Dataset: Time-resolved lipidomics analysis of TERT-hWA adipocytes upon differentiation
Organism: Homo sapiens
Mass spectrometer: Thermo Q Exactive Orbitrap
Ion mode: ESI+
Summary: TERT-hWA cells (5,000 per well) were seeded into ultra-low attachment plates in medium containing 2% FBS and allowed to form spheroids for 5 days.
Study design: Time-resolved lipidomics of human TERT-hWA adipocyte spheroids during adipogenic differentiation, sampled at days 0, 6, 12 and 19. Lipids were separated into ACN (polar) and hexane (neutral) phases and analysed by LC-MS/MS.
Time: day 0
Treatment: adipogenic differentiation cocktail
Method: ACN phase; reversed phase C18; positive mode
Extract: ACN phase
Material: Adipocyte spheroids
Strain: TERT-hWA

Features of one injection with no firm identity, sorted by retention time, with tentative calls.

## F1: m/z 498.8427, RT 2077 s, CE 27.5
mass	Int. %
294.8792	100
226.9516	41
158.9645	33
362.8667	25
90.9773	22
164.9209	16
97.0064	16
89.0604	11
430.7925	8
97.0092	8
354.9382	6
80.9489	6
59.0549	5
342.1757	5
Reads as inorganic or metal-containing ion. Estimated probability 0.80. The spectrum may be mixed.

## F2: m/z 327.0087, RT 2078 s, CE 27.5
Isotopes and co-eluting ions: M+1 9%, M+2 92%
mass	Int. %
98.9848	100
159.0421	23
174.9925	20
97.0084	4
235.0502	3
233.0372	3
Best ion formula, uncertain: C9H19Cl3O4P+.

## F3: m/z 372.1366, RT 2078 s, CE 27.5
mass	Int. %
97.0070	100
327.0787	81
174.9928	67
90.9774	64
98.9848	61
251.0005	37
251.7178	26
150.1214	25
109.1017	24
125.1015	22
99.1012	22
Losses from the precursor: C2H7N to 327.0787. Low-mass fragments fit 109.1017 C8H13+. Formula: undetermined. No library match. The spectrum may be mixed.

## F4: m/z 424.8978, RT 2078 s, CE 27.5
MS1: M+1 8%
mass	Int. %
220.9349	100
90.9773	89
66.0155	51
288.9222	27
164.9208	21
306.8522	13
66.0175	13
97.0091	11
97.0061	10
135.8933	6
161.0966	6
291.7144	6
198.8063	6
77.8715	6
Reads as inorganic or metal-containing ion. Estimated probability 0.80.

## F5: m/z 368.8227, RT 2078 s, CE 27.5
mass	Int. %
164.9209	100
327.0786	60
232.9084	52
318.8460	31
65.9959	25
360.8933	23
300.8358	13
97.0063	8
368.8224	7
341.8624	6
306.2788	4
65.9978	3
Reads as inorganic or metal-containing ion. Estimated probability 0.80. The spectrum may be mixed.

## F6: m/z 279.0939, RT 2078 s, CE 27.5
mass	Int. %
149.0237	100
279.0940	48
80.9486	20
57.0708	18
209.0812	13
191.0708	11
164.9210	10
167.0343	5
Best ion formula, uncertain: C18H16OP+. Much of the strong signal is not assigned to this ion. The spectrum may be mixed.

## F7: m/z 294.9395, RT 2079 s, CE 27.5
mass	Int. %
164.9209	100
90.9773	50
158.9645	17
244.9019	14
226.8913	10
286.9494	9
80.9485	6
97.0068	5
Reads as inorganic or metal-containing ion. This scan alone may not settle the call. Estimated probability 0.78. The spectrum may be mixed.

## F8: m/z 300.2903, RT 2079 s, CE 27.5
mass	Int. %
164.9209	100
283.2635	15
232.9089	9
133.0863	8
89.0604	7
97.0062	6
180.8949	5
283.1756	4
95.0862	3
Best ion formula, uncertain: C18H38NO2+. Much of the strong signal is not assigned to this ion. The spectrum may be mixed.

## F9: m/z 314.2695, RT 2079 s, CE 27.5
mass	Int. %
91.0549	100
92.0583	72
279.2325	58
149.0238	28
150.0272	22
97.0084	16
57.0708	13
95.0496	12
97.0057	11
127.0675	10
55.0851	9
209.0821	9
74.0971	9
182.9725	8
A weak lead: FA 18:2;O, C18H32O3, [M+NH4]+. Estimated probability 0.51. The spectrum may be mixed.
Fragment ions: 57.0708 C4H9+; 91.0549 C7H7+; 95.0496 C6H7O+; 279.2325 C18H31O2+ (loss of H2O + NH3)

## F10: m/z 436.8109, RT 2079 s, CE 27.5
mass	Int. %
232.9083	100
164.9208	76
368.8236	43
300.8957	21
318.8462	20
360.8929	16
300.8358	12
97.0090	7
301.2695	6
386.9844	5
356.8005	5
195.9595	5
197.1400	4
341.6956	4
Reads as inorganic or metal-containing ion. Estimated probability 0.80. The spectrum may be mixed.

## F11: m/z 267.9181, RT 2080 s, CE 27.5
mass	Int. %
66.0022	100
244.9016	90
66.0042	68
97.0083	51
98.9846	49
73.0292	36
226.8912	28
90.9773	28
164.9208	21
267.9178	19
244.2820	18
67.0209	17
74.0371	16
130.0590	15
Reads as inorganic or metal-containing ion. This scan alone may not settle the call. Estimated probability 0.78. The spectrum may be mixed.

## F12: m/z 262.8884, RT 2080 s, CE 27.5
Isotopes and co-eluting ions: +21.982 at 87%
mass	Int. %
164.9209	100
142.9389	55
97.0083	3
Reads as inorganic or metal-containing ion. Estimated probability 0.80.

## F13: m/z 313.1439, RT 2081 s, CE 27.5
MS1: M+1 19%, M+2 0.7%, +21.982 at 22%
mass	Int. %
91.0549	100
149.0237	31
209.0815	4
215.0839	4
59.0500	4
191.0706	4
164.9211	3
Likely Benzyl butyl phthalate, CCCCOC(=O)c1ccccc1C(=O)OCc1ccccc1 or a close isomer (C19H20O4, [M+H]+). Class: Benzene and substituted derivatives. Estimated probability 0.83.
Fragment ions: 91.0549 C7H7+; 149.0237 C8H5O3+; 209.0815 C11H13O4+
Chance of each structure for C19H20O4 [M+H]+: Benzyl butyl phthalate, CCCCOC(=O)c1ccccc1C(=O)OCc1ccccc1, p=83%; none of these, p=17%

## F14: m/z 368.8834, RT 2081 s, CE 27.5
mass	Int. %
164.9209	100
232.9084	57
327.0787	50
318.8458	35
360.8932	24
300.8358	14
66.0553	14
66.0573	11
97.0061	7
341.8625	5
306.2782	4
Reads as inorganic or metal-containing ion. Estimated probability 0.80. The spectrum may be mixed.

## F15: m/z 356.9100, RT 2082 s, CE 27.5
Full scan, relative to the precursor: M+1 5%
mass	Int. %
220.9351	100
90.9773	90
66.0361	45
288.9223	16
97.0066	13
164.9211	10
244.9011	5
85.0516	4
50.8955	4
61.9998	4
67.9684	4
Reads as inorganic or metal-containing ion. This scan alone may not settle the call. Estimated probability 0.78.
